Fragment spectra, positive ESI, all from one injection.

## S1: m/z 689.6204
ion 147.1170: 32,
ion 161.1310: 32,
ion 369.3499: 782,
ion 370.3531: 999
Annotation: Best ion formula, uncertain: C48H81O2+. Retention time: 628 s.

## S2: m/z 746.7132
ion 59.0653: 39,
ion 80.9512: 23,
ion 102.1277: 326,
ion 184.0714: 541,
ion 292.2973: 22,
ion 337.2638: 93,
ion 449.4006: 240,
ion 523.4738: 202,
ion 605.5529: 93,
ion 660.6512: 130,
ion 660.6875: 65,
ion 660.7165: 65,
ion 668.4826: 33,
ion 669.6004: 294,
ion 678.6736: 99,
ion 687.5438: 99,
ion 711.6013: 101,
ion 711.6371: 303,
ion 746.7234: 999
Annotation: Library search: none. No confident formula. Precursor loses C3H2O3 to 660.7165. Small ions: 102.1277 C6H16N+. Retention time: 558 s.

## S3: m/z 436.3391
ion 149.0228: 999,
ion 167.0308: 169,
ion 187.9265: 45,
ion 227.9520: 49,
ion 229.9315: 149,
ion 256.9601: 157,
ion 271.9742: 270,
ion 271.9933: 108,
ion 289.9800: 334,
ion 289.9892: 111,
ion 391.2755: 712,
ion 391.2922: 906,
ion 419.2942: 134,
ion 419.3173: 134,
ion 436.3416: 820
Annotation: Best ion formula, uncertain: C26H46NO4+. This spectrum alone may not be enough to confirm it. Retention time: 503 s.

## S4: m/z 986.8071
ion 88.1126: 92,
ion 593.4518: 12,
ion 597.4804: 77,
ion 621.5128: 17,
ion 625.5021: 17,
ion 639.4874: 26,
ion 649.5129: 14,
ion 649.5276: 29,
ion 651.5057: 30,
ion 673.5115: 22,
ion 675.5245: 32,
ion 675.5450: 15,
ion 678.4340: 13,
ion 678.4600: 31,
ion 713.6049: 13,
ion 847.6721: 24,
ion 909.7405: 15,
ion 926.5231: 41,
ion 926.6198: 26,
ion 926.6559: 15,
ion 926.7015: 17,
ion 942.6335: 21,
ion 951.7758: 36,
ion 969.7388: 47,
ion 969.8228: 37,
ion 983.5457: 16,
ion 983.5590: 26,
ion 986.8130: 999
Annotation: Best ion formula, uncertain: C64H108NO6+. This scan alone may not settle the call. Retention time: 586 s.

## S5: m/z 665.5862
ion 149.1337: 38,
ion 161.1324: 70 C12H17+,
ion 201.1662: 33,
ion 229.1931: 83 C17H25+,
ion 233.2211: 36,
ion 259.2431: 51 C19H31+,
ion 367.3318: 60,
ion 368.1619: 30,
ion 369.3483: 999 C27H45+,
ion 370.3542: 380,
ion 383.3332: 69,
ion 384.3217: 209,
ion 385.3349: 208,
ion 648.5464: 110,
ion 648.5728: 80,
ion 665.5829: 345 precursor
Annotation: Best ion formula, uncertain: C45H77O3+. Retention time: 557 s.

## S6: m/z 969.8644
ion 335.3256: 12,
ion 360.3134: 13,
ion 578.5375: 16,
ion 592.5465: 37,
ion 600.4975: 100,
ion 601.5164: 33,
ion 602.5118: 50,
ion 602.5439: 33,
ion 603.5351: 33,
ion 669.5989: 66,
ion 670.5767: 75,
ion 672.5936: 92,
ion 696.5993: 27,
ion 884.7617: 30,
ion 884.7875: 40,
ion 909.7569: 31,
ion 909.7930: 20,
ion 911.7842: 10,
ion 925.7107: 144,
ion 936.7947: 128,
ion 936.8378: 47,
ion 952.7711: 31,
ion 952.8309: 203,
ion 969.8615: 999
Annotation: Best ion formula, uncertain: C62H114NO6+. What was isolated is the M+1 isotope of that ion. Retention time: 652 s.

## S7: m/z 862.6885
ion 277.2156: 45 C18H29O2+,
ion 517.4246: 86 C33H57O4+,
ion 541.4173: 64,
ion 543.4351: 83,
ion 547.4681: 30 C35H63O4+,
ion 549.4822: 41,
ion 551.5034: 176 C35H67O4+,
ion 563.4570: 121 C34H61NO5+•,
ion 565.4184: 33,
ion 565.4749: 84,
ion 569.4524: 24 C37H61O4+,
ion 573.4740: 27,
ion 575.4922: 109 C36H65NO4+•,
ion 577.5142: 43 C37H69O4+,
ion 579.5363: 26,
ion 589.4806: 295 C37H65O5+,
ion 591.4877: 23,
ion 595.4547: 28,
ion 597.4873: 43 C39H65O4+,
ion 603.5370: 26,
ion 617.5112: 28 C39H69O5+,
ion 623.5071: 64 C37H69NO6+•,
ion 647.4937: 22,
ion 649.5217: 24 C43H69O4+,
ion 761.5857: 28,
ion 845.6580: 55 C55H89O6+,
ion 845.7149: 305,
ion 862.6861: 999 precursor
Annotation: The ion is C55H92NO6+. Likely class: Glycerolipids. Retention time: 565 s.

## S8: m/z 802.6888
ion 184.0737: 22 C9H12O4+•,
ion 264.2693: 44 C18H34N+,
ion 493.4153: 24,
ion 502.4968: 38 C34H64NO+,
ion 503.4081: 54 C32H55O4+,
ion 505.4248: 104 C32H57O4+,
ion 507.4347: 19,
ion 520.4971: 18,
ion 521.4603: 15,
ion 522.5282: 21,
ion 529.4249: 22 C34H57O4+,
ion 531.4377: 18 C34H59O4+,
ion 543.4484: 22,
ion 545.4554: 31 C35H61O4+,
ion 547.4677: 77 C35H63O4+,
ion 561.4906: 25,
ion 573.4695: 20,
ion 573.4904: 43 C37H65O4+,
ion 575.5037: 62 C37H67O4+,
ion 587.4969: 17,
ion 601.5145: 181 C39H69O4+,
ion 603.5372: 15 C39H71O4+,
ion 784.5817: 35,
ion 784.6161: 17,
ion 784.7500: 215,
ion 785.6586: 44 C50H89O6+,
ion 800.0576: 14,
ion 802.6859: 999 precursor
Annotation: The ion is C50H92NO6+. Retention time: 580 s.

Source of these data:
Sample origin: Homo sapiens
Material: plasma
Time: visit 3
Clinical group: metabolic syndrome
Study: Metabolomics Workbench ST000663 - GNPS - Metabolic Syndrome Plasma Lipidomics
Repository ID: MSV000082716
